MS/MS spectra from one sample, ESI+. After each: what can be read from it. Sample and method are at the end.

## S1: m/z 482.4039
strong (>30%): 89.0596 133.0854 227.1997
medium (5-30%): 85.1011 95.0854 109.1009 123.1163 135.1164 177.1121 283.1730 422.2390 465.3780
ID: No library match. No confident formula. Fragments with one fitting formula: 135.1164 C10H15+, 123.1163 C9H15+, 109.1009 C8H13+, 95.0854 C7H11+, 89.0596 C4H9O2+, 85.1011 C6H13+. Commonly read as 89.0596 (polyethylene glycol unit), though other structures fit. Eluted at 11.1 min.

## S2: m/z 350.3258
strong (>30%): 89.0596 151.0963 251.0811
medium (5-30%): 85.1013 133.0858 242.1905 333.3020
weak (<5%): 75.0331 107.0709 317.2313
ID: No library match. No confident formula. Fragments with one fitting formula: 151.0963 C6H15O4+, 89.0596 C4H9O2+, 85.1013 C6H13+. Commonly read as 89.0596 (polyethylene glycol unit), though other structures fit. Eluted at 11.1 min.

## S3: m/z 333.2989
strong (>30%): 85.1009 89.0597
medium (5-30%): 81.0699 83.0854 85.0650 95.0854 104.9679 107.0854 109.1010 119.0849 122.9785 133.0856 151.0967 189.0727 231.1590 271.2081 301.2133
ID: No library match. No confident formula. Fragments with one fitting formula: 151.0967 C6H15O4+, 119.0849 C9H11+, 109.1010 C8H13+, 107.0854 C8H11+, 95.0854 C7H11+, 89.0597 C4H9O2+, 85.1009 C6H13+, 85.0650 C5H9O+, 83.0854 C6H11+, 81.0699 C6H9+. Commonly read as 89.0597 (polyethylene glycol unit), though other structures fit. Eluted at 11.2 min.

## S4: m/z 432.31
strong (>30%): 414.2996 432.3103
medium (5-30%): 81.0683 93.0680 95.0472 95.0836 98.0945 107.0835 109.0992 113.0576 119.0835 121.0991 133.0989 135.1146 145.0989 147.0802 147.1164 149.0958 149.1302 151.1115 159.1165 161.0956 161.1320 163.1116 179.1429 189.1637 192.1380 193.1218 213.1635 231.1743 320.2581 396.2894
weak (<5%): 165.1274 175.1120 187.1479 201.1632
ID: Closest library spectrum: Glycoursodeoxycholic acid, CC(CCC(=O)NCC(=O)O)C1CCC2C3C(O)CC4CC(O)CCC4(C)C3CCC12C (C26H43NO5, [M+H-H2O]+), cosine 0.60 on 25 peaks; too weak to name it. No confident formula. Fragments with one fitting formula: 163.1116 C11H15O+, 161.1320 C12H17+, 159.1165 C12H15+, 151.1115 C10H15O+, 149.0958 C10H13O+, 147.1164 C11H15+. Eluted at 11.2 min.

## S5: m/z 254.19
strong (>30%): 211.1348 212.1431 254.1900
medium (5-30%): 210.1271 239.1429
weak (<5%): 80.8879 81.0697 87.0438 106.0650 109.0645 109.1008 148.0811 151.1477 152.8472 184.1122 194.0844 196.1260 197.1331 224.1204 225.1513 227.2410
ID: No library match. No confident formula. Eluted at 11.2 min.

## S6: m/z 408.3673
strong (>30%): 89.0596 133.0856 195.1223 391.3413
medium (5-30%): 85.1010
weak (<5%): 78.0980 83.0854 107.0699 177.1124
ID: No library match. No confident formula. Fragments with one fitting formula: 89.0596 C4H9O2+, 85.1010 C6H13+. Commonly read as 89.0596 (polyethylene glycol unit), though other structures fit. Eluted at 11.4 min.

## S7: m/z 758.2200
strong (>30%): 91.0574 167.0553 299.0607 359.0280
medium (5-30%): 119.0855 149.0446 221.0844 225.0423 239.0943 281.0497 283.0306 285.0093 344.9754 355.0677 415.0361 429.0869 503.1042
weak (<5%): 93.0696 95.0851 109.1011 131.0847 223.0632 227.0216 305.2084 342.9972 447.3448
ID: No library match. No confident formula. Fragments with one fitting formula: 149.0446 C5H9O5+, 119.0855 C9H11+. Eluted at 11.4 min.

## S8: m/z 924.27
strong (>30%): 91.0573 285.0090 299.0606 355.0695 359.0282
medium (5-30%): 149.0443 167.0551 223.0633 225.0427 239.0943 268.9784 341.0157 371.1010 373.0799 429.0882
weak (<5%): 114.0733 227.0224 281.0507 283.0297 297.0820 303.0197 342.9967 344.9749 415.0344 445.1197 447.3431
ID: Reads as siloxane background ion. Eluted at 11.4 min.

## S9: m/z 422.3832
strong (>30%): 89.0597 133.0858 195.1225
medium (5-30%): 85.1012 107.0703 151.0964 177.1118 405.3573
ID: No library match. No confident formula. Fragments with one fitting formula: 151.0964 C6H15O4+, 107.0703 C4H11O3+, 89.0597 C4H9O2+, 85.1012 C6H13+. Commonly read as 89.0597 (polyethylene glycol unit), though other structures fit. Eluted at 11.5 min.

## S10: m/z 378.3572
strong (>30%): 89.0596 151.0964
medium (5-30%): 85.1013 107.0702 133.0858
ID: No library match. No confident formula. Fragments with one fitting formula: 151.0964 C6H15O4+, 107.0702 C4H11O3+, 89.0596 C4H9O2+, 85.1013 C6H13+. Commonly read as 89.0596 (polyethylene glycol unit), though other structures fit. Eluted at 11.5 min.

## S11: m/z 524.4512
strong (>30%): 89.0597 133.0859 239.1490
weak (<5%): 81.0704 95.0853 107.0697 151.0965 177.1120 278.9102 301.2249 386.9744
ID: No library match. No confident formula. Fragments with one fitting formula: 89.0597 C4H9O2+. Commonly read as 89.0597 (polyethylene glycol unit), though other structures fit. Eluted at 11.6 min.

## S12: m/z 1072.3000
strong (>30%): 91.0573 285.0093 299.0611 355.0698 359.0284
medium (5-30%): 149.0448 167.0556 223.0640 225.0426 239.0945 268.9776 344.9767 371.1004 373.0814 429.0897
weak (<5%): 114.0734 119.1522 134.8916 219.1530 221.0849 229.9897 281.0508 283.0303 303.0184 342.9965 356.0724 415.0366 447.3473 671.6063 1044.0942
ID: Reads as siloxane background ion. Eluted at 11.6 min.

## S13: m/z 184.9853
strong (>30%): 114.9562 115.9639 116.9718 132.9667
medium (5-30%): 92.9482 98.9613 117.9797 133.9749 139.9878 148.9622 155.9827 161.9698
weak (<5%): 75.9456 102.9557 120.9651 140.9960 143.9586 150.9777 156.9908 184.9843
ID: Reads as inorganic or metal-containing ion. Eluted at 11.7 min.

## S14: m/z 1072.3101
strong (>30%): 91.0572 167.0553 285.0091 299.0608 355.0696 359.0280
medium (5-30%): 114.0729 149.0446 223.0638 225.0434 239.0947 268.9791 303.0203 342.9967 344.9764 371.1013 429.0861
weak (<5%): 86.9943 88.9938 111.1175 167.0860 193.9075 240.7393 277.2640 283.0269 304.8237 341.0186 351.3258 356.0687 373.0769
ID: Reads as siloxane background ion. Eluted at 11.8 min.

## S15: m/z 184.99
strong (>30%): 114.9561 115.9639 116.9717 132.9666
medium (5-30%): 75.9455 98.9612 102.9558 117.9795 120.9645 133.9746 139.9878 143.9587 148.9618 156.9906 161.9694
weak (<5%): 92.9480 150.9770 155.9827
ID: Reads as inorganic or metal-containing ion. Eluted at 12.0 min.

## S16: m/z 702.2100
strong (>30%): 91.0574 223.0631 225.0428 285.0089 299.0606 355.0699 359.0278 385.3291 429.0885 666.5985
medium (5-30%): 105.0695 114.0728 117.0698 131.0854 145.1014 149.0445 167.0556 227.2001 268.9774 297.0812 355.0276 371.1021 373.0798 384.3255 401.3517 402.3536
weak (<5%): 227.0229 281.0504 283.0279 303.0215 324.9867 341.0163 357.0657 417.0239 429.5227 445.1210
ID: Reads as siloxane background ion. Eluted at 12.0 min.
